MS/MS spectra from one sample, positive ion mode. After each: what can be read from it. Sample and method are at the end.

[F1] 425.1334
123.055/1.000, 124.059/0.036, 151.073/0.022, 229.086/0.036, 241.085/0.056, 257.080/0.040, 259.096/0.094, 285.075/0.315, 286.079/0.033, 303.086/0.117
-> Tentative formulas, best first: C22H21N2O7+ (score 0.86, explains 82%). If right, neutral C22H20N2O7, [M+H]+. Assuming C22H21N2O7+: peaks explained: 303.086 C16H15O6+, 285.075 C16H13O5+, 259.096 C15H15O4+, 241.085 C15H13O3+, 123.055 C6H7N2O+. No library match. Retention 195 s.

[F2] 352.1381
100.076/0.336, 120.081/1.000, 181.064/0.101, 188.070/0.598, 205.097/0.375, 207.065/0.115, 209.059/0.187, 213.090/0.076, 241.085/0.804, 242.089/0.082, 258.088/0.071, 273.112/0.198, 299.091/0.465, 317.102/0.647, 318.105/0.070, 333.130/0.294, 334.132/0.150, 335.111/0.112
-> Ion formula probably C17H22NO7+. Retention 196 s.
Annotated peaks: 181.064 C13H9O+ | 188.070 C11H10NO2+ | 207.065 C11H11O4+ | 209.059 C14H9O2+ | 213.090 C14H13O2+ | 241.085 C15H13O3+ | 273.112 C16H17O4+ (loss of CH5NO3) | 299.091 C17H15O5+ (loss of 2 H2O + NH3) | 317.102 C17H17O6+ (loss of H2O + NH3) | 335.111 C17H19O7+ (loss of NH3)

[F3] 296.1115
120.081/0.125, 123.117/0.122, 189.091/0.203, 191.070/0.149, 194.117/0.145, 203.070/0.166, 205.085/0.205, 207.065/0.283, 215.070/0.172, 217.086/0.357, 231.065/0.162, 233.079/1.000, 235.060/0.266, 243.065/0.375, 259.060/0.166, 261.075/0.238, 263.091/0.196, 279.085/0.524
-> C14H18NO6+; most likely C14H14O6 as [M+NH4]+. No structure assigned. Retention 196 s.
Annotated peaks: 123.117 C9H15+ | 189.091 C12H13O2+ | 191.070 C11H11O3+ | 194.117 C11H16NO2+ | 203.070 C12H11O3+ (loss of C2H7NO3) | 205.085 C12H13O3+ (loss of C2H5NO3) | 207.065 C11H11O4+ (loss of C3H7NO2) | 215.070 C13H11O3+ (loss of CH7NO3) | 217.086 C13H13O3+ (loss of CH5NO3) | 231.065 C13H11O4+ (loss of CH7NO2) | 235.060 C12H11O5+ (loss of C2H7NO) | 243.065 C14H11O4+ (loss of 2 H2O + NH3) | 261.075 C14H13O5+ (loss of H2O + NH3) | 279.085 C14H15O6+ (loss of NH3)

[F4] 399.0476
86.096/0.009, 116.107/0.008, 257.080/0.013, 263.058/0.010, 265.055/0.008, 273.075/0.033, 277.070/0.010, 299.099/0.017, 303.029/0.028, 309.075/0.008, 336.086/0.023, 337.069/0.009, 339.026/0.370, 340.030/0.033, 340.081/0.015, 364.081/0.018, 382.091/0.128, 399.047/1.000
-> Ion formula probably C15H18Cl2N2NaO5+. This ion alone may not settle the call. Retention 197 s.
Annotated peaks: 273.075 C13H15ClN2NaO+ | 299.099 C14H16N2NaO4+ (loss of CH2Cl2O) | 303.029 C12H13Cl2N2O3+ (loss of C3H5NaO2) | 339.026 C13H14Cl2N2NaO3+ (loss of C2H4O2) | 399.047 C15H18Cl2N2NaO5+ (precursor)

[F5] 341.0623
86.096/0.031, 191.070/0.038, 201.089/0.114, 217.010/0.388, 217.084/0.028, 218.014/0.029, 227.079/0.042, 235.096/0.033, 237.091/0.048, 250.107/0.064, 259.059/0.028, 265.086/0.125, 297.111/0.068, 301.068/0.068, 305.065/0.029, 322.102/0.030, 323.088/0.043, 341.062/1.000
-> [M+Na]+ of C16H14O7; probably Octoketide 4b, Cc1cc(O)cc2c1C(=O)CC(O)(Cc1cc(=O)cc(O)o1)O2 or a near isomer. Retention 198 s.

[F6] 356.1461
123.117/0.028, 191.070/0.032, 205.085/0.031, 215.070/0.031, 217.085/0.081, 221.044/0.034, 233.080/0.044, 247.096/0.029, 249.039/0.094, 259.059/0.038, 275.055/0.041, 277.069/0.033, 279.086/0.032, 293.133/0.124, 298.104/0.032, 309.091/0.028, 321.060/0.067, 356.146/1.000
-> C18H23NNaO5+; most likely C18H23NO5 as [M+Na]+. No structure assigned. This ion alone may not settle the call. Retention 198 s.
Annotated peaks: 123.117 C9H15+ | 191.070 C11H11O3+ | 205.085 C12H13O3+ | 215.070 C13H11O3+ | 217.085 C13H13O3+ | 221.044 C11H9O5+ | 233.080 C13H13O4+ | 247.096 C14H15O4+ | 259.059 C14H11O5+ (loss of C4H12NNa) | 298.104 C15H17NNaO4+ (loss of C3H6O) | 356.146 C18H23NNaO5+ (precursor)

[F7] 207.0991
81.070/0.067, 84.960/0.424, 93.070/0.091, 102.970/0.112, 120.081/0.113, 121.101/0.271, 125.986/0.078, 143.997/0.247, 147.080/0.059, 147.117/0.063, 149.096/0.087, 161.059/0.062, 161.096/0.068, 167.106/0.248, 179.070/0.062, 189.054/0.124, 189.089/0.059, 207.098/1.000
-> Mass differences fit H2O to 189.089. By mass alone: 93.070 C7H9+, 81.070 C6H9+. No confident formula. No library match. Retention 198 s.

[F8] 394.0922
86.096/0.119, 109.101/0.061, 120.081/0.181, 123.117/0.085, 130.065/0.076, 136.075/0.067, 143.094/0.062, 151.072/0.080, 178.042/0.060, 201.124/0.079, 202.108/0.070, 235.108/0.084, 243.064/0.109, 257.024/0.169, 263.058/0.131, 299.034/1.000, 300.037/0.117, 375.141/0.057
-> By mass alone: 136.075 C8H10NO+, 130.065 C9H8N+, 123.117 C9H15+, 120.081 C8H10N+, 109.101 C8H13+, 86.096 C5H12N+. Tentative formulas, best first: C16H21NNaO7S+ (score 0.25, explains 87%). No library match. Retention 199 s.

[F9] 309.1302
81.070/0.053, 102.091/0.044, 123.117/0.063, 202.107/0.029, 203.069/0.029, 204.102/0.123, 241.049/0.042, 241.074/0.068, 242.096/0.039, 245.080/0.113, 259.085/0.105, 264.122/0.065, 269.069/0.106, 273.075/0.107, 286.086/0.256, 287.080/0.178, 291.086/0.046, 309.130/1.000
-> Ion formula probably C14H22NaO6+. This ion alone may not settle the call. Retention 199 s.

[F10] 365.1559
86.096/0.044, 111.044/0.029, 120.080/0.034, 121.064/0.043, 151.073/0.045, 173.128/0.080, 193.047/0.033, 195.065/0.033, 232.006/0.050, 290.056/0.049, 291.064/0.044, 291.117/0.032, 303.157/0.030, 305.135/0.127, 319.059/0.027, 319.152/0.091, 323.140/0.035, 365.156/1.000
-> Mass differences fit CH2O2 to 319.152, C2H4O2 to 305.135. By mass alone: 173.128 C8H17N2O2+, 121.064 C8H9O+, 120.080 C8H10N+, 111.044 C6H7O2+, 86.096 C5H12N+. Tentative formulas, best first: C15H21N6O5+ (score 0.28, explains 58%). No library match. Retention 199 s.

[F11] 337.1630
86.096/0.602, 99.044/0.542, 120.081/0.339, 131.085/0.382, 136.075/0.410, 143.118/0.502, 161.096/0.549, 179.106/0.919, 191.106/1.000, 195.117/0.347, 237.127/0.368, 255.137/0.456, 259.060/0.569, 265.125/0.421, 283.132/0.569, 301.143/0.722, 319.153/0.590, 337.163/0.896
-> Mass differences fit H2O to 319.153, 2 H2O to 301.143, 3 H2O to 283.132, C6H10O4 to 191.106. By mass alone: 143.118 C7H15N2O+, 136.075 C8H10NO+, 131.085 C10H11+, 120.081 C8H10N+, 99.044 C5H7O2+, 86.096 C5H12N+. No confident formula. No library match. Retention 200 s.

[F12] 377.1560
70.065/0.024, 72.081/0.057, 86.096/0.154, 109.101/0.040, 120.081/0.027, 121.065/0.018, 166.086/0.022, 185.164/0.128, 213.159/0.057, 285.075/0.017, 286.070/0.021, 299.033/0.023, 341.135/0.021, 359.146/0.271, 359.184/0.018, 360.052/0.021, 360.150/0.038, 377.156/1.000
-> Mass differences fit H2O to 359.146. By mass alone: 121.065 C8H9O+, 120.081 C8H10N+, 109.101 C8H13+, 86.096 C5H12N+, 72.081 C4H10N+, 70.065 C4H8N+. No confident formula. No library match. Retention 200 s.

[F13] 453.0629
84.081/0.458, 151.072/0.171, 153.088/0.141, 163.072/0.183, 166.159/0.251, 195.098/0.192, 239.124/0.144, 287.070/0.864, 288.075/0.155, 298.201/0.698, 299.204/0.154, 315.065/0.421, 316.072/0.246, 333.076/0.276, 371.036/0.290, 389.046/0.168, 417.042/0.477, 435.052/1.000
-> Mass differences fit H2O to 435.052, 2 H2O to 417.042, CH2O2 + H2O to 389.046. By mass alone: 166.159 C11H20N+, 84.081 C5H10N+. No confident formula. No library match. Retention 201 s.

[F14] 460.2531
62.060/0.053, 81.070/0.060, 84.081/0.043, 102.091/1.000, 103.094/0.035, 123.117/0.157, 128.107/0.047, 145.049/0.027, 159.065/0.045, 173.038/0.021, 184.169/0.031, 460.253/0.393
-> Ion formula probably C22H38NO9+. A better scan would help confirm this. Retention 201 s.
Annotated peaks: 62.060 C2H8NO+ | 81.070 C6H9+ | 84.081 C5H10N+ | 102.091 C5H12NO+ | 123.117 C9H15+ | 128.107 C7H14NO+ | 159.065 C7H11O4+ | 460.253 C22H38NO9+ (precursor)

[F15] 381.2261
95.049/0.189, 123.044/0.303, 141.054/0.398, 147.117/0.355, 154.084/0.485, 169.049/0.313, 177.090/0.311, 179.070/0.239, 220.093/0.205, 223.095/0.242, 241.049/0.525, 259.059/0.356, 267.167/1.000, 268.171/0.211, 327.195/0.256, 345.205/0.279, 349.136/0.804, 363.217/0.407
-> Mass differences fit 2 H2O to 345.205, 3 H2O to 327.195. By mass alone: 169.049 C8H9O4+, 147.117 C11H15+, 141.054 C7H9O3+, 123.044 C7H7O2+, 95.049 C6H7O+. No confident formula. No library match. Retention 201 s.

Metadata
Organism: Alternaria
Acquired on: Q Exactive
Preparation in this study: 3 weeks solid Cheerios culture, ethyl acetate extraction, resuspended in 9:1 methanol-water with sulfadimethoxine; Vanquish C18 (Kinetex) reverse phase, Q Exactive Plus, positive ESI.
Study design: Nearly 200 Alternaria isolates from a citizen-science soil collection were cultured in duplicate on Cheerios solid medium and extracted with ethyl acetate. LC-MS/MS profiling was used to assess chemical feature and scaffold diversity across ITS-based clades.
Extract: ethyl acetate
Time: 3 weeks
Method: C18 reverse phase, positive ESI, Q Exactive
Material: fungal culture extract
Dataset: Chemical and Genetic Fungal Diversity
